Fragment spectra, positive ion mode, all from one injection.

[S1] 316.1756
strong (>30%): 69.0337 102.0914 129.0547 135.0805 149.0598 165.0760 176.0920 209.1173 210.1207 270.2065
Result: Ion formula probably C15H26NO6+. This scan alone may not settle the call. Elutes at 3.3 min.
Assigned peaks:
- 69.0337 = C4H5O+
- 129.0547 = C6H9O3+
- 135.0805 = C9H11O+
- 149.0598 = C9H9O2+
- 165.0760 = C6H13O5+
- 176.0920 = C7H14NO4+
- 209.1173 = C12H17O3+

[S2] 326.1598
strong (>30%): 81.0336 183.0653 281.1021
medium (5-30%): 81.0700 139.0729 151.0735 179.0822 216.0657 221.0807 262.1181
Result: Ion formula probably C16H24NO6+. Elutes at 3.4 min.
Assigned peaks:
- 81.0336 = C5H5O+
- 81.0700 = C6H9+
- 183.0653 = C9H11O4+
- 221.0807 = C12H13O4+
- 281.1021 = C14H17O6+ loss of C2H7N

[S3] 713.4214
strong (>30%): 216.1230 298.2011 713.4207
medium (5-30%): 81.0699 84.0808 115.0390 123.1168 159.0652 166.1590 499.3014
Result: Ion formula probably C36H61N2O12+. Elutes at 3.4 min.
Assigned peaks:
- 81.0699 = C6H9+
- 84.0808 = C5H10N+
- 115.0390 = C5H7O3+
- 123.1168 = C9H15+
- 159.0652 = C7H11O4+
- 166.1590 = C11H20N+
- 216.1230 = C10H18NO4+
- 298.2011 = C16H28NO4+
- 499.3014 = C25H43N2O8+
- 713.4207 = precursor

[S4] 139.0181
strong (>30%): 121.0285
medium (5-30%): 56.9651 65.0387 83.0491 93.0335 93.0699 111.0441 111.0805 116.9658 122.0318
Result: By mass alone: 65.0387 C5H5+. Elutes at 3.4 min.

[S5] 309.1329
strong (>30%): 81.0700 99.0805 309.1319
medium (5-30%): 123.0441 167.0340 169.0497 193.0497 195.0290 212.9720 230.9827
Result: Likely 11-Hydroxycurvularin, CC1CCCC(O)CC(=O)c2c(O)cc(O)cc2CC(=O)O1 or a close isomer (C16H20O6, [M+H]+). Elutes at 3.4 min.
Assigned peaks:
- 81.0700 = C6H9+
- 99.0805 = C6H11O+
- 123.0441 = C7H7O2+
- 167.0340 = C8H7O4+
- 169.0497 = C8H9O4+
- 193.0497 = C10H9O4+
- 195.0290 = C9H7O5+
- 309.1319 = precursor
Chance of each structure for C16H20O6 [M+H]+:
- 11-Hydroxycurvularin, CC1CCCC(O)CC(=O)c2c(O)cc(O)cc2CC(=O)O1 (33%)
- Curvulone C, CC1CCCC(CC(=O)c2c(O)cc(O)cc2CC(=O)O)O1 (9%)
- Sumalactone D, CC(O)C1CCCCC(=O)c2c(O)cc(O)cc2CC(=O)O1 (4%)
- other (54%)

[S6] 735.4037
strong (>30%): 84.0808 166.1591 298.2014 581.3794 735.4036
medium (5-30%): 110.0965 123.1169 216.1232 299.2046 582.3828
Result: By mass alone: 166.1591 C11H20N+, 123.1169 C9H15+, 110.0965 C7H12N+, 84.0808 C5H10N+. Possible markers: 84.0808 (lysine or pipecolate immonium). Elutes at 3.4 min.

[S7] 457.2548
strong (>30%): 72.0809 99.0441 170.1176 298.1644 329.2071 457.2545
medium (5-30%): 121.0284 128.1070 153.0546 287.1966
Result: Tentative formulas, best first: C22H37N2O8+ 0.68. Under C22H37N2O8+: fragments: 329.2071 C16H29N2O5+, 298.1644 C15H24NO5+, 287.1966 C14H27N2O4+, 170.1176 C9H16NO2+, 153.0546 C8H9O3+, 128.1070 C7H14NO+, 121.0284 C7H5O2+, 99.0441 C5H7O2+, 72.0809 C4H10N+. Elutes at 3.4 min.

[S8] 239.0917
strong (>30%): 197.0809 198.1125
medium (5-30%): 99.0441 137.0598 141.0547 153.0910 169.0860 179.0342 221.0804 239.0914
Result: Likely formula C12H14O5 ([M+H]+, ion C12H15O5+). This scan alone may not settle the call. Elutes at 3.4 min.
Assigned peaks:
- 99.0441 = C5H7O2+
- 137.0598 = C8H9O2+
- 141.0547 = C7H9O3+ loss of C5H6O2
- 153.0910 = C9H13O2+ loss of C3H2O3
- 169.0860 = C9H13O3+ loss of C3H2O2
- 179.0342 = C9H7O4+ loss of C3H8O
- 197.0809 = C10H13O4+ loss of C2H2O
- 221.0804 = C12H13O4+ loss of H2O
- 239.0914 = precursor

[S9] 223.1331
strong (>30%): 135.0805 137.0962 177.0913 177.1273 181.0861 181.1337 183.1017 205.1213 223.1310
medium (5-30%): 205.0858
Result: Neutral losses: C3H6 to 181.0861, CH2O2 to 177.1273, C2H6O to 177.0913. By mass alone: 137.0962 C9H13O+, 135.0805 C9H11O+. Elutes at 3.5 min.

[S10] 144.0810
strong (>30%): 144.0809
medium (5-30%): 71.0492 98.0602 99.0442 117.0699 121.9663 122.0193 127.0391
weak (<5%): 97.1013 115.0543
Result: Composition C10H10N+; not identified further. This scan alone may not settle the call. Elutes at 3.5 min.

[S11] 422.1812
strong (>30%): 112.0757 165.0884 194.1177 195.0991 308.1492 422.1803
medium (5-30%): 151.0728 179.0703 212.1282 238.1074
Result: Ion formula probably C21H28NO8+. Elutes at 3.5 min.
Assigned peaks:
- 112.0757 = C6H10NO+
- 179.0703 = C10H11O3+
- 194.1177 = C11H16NO2+
- 212.1282 = C11H18NO3+
- 238.1074 = C12H16NO4+
- 308.1492 = C16H22NO5+
- 422.1803 = precursor

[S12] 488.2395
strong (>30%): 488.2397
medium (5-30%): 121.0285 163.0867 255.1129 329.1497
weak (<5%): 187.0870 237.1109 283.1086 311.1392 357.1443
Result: Likely formula C25H33N3O7 ([M+H]+, ion C25H34N3O7+). Elutes at 3.5 min.
Assigned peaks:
- 121.0285 = C7H5O2+
- 163.0867 = C9H11N2O+
- 187.0870 = C11H11N2O+
- 237.1109 = C11H15N3O3+•
- 255.1129 = C15H15N2O2+
- 283.1086 = C16H15N2O3+
- 311.1392 = C18H19N2O3+
- 329.1497 = C18H21N2O4+
- 357.1443 = C19H21N2O5+
- 488.2397 = precursor

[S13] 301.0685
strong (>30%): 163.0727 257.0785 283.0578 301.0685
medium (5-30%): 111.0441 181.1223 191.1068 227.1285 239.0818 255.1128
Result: Likely formula C14H14O6 ([M+Na]+, ion C14H14NaO6+). Elutes at 3.5 min.

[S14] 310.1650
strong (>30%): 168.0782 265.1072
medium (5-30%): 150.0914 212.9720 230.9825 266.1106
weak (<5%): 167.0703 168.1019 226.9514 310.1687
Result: Likely formula C16H20O5 ([M+NH4]+, ion C16H24NO5+). Elutes at 3.5 min.
Assigned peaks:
- 150.0914 = C9H12NO+
- 168.0782 = C9H12O3+•
- 265.1072 = C14H17O5+ loss of C2H7N
- 310.1687 = precursor

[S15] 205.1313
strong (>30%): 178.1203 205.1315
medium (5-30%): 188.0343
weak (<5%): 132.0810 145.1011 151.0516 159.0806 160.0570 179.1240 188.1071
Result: Ion formula probably C10H18N2NaO+. This scan alone may not settle the call. Elutes at 3.5 min.
Assigned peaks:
- 132.0810 = C9H10N+ loss of CH8NNaO
- 178.1203 = C9H17NNaO+ loss of HCN
- 205.1315 = precursor

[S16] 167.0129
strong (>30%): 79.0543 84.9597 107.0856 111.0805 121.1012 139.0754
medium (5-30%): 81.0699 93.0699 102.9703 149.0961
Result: Reads as inorganic or metal-containing ion. This scan alone may not settle the call. Elutes at 3.6 min.

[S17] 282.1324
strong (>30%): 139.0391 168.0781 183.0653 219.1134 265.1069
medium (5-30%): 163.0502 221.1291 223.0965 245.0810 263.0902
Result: Neutral losses: NH3 to 265.1069. By mass alone: 139.0391 C7H7O3+. Elutes at 3.6 min.

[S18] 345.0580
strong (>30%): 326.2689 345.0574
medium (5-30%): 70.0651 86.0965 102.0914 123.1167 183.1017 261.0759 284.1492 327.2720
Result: By mass alone: 123.1167 C9H15+, 102.0914 C5H12NO+, 86.0965 C5H12N+, 70.0651 C4H8N+. Possible markers: 86.0965 (leucine or isoleucine immonium). Elutes at 3.6 min.

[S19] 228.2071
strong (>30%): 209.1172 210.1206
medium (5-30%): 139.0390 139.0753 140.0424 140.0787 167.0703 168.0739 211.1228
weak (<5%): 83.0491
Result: Composition C12H26N3O+; not identified further. This scan alone may not settle the call. Much of the strong signal is not assigned to this ion. Elutes at 3.6 min.

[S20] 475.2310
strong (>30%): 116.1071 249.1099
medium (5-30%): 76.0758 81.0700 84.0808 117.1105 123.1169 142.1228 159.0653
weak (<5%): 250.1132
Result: Composition C24H36NaO8+; not identified further. Another ion of the same compound would help confirm this. Elutes at 3.6 min.

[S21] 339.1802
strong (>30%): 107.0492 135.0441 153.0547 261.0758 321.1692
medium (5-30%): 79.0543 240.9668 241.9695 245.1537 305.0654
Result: Likely formula C18H26O6 ([M+H]+, ion C18H27O6+). Elutes at 3.6 min.
Assigned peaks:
- 79.0543 = C6H7+
- 107.0492 = C7H7O+
- 135.0441 = C8H7O2+
- 153.0547 = C8H9O3+
- 245.1537 = C16H21O2+ loss of C2H6O4
- 321.1692 = C18H25O5+ loss of H2O

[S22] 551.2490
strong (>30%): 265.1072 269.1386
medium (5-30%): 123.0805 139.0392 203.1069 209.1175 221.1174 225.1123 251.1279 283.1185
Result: Ion formula probably C28H39O11+. Elutes at 3.6 min.
Assigned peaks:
- 123.0805 = C8H11O+
- 139.0392 = C7H7O3+
- 203.1069 = C13H15O2+
- 209.1175 = C12H17O3+
- 221.1174 = C13H17O3+
- 225.1123 = C12H17O4+
- 251.1279 = C14H19O4+
- 265.1072 = C14H17O5+
- 269.1386 = C14H21O5+
- 283.1185 = C14H19O6+

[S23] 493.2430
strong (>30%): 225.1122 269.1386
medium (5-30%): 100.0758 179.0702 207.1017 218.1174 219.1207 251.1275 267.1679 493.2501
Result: Ion formula probably C26H37O9+. Elutes at 3.6 min.
Assigned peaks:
- 179.0702 = C10H11O3+
- 207.1017 = C12H15O3+
- 225.1122 = C12H17O4+
- 251.1275 = C14H19O4+
- 269.1386 = C14H21O5+

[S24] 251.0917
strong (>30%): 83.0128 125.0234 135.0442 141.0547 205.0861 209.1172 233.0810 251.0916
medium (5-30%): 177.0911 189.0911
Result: Likely formula C13H14O5 ([M+H]+, ion C13H15O5+). Elutes at 3.7 min.
Assigned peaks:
- 83.0128 = C4H3O2+
- 125.0234 = C6H5O3+
- 135.0442 = C8H7O2+
- 141.0547 = C7H9O3+
- 177.0911 = C11H13O2+ loss of C2H2O3
- 189.0911 = C12H13O2+ loss of CH2O3
- 205.0861 = C12H13O3+ loss of CH2O2
- 233.0810 = C13H13O4+ loss of H2O
- 251.0916 = precursor

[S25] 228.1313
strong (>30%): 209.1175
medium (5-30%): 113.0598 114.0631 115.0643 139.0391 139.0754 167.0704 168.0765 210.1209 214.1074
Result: Likely formula C12H18O4 ([M+H]+, ion C12H19O4+). What was isolated is the M+1 isotope of that ion. Elutes at 3.7 min.

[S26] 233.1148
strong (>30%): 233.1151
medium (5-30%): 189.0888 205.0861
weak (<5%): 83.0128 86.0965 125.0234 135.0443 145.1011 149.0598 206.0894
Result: Ion formula probably C12H18NaO3+. This scan alone may not settle the call. Elutes at 3.7 min.
Assigned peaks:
- 83.0128 = C4H3O2+
- 125.0234 = C6H5O3+
- 135.0443 = C8H7O2+ loss of C4H11NaO
- 145.1011 = C11H13+ loss of CH5NaO3
- 149.0598 = C9H9O2+ loss of C3H9NaO
- 189.0888 = C10H14NaO2+ loss of C2H4O
- 233.1151 = precursor

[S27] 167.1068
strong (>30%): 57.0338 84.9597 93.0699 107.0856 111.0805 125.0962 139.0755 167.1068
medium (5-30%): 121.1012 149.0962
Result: Composition C10H15O2+; not identified further. Elutes at 3.7 min.
Assigned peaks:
- 57.0338 = C3H5O+
- 93.0699 = C7H9+ loss of C3H6O2
- 107.0856 = C8H11+ loss of C2H4O2
- 111.0805 = C7H11O+ loss of C3H4O
- 121.1012 = C9H13+ loss of CH2O2
- 125.0962 = C8H13O+ loss of C2H2O
- 139.0755 = C8H11O2+ loss of C2H4
- 149.0962 = C10H13O+ loss of H2O
- 167.1068 = precursor

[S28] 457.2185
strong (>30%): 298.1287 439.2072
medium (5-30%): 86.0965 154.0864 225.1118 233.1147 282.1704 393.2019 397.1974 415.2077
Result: Neutral losses: H2O to 439.2072, C2H2O to 415.2077, C2H4O2 to 397.1974, CH2O2 + H2O to 393.2019. Tentative formulas, best first: C21H33N2O9+ 0.87. Top candidate: [M+H]+ of C21H32N2O9. Under C21H33N2O9+: peaks explained: 439.2072 C21H31N2O8+, 415.2077 C19H31N2O8+, 397.1974 C19H29N2O7+, 393.2019 C20H29N2O6+, 298.1287 C14H20NO6+, 282.1704 C15H24NO4+, 225.1118 C12H17O4+, 154.0864 C8H12NO2+, 86.0965 C5H12N+. Elutes at 3.7 min.

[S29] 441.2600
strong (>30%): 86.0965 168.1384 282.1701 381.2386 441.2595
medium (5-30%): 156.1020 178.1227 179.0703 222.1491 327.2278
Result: Neutral losses: C2H4O2 to 381.2386. Tentative formulas, best first: C22H37N2O7+ 0.90. Top candidate: [M+H]+ of C22H36N2O7. Under C22H37N2O7+: assigned ions: 381.2386 C20H33N2O5+, 327.2278 C17H31N2O4+, 282.1701 C15H24NO4+, 222.1491 C13H20NO2+, 179.0703 C10H11O3+, 178.1227 C11H16NO+, 168.1384 C10H18NO+, 156.1020 C8H14NO2+, 86.0965 C5H12N+. Elutes at 3.7 min.

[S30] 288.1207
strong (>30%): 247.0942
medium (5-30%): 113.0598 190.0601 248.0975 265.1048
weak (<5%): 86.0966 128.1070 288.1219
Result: Ion formula probably C14H19NNaO4+. Another ion of the same compound would help confirm this. Elutes at 3.7 min.
Assigned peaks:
- 113.0598 = C6H9O2+
- 247.0942 = C12H16NaO4+ loss of C2H3N
- 288.1219 = precursor

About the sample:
Organism: Alternaria
Acquired on: Q Exactive
Material: fungal culture extract
Method: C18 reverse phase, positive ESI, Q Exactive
Time: 3 weeks
Extract: ethyl acetate
Dataset: Chemical and Genetic Fungal Diversity
